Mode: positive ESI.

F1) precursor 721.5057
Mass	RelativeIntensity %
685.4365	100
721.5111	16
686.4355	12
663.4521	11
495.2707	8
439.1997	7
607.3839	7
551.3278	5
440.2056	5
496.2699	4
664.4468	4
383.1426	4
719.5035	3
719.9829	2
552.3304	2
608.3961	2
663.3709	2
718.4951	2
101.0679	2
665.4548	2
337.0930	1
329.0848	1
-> Ion formula probably C44H70N2O4P+. This ion alone may not settle the call. Much of the strong signal is not assigned to this ion. Elutes at 615 s.

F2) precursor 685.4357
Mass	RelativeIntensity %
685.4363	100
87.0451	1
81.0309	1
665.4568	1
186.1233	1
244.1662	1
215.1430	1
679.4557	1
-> Ion formula probably C42H63NaO4P+. This ion alone may not settle the call. Elutes at 616 s.

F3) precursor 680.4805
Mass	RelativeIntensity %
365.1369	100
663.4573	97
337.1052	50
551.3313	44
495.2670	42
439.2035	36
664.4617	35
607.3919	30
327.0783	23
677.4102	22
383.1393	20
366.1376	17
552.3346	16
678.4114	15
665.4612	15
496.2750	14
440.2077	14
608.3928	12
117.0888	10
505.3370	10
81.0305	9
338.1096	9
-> Ion formula probably C42H67NO4P+. Elutes at 617 s.

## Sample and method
Organism or sample type: Homo sapiens
Instrument: maXis
Material: feces
Study: Danone fermentation study
Accession: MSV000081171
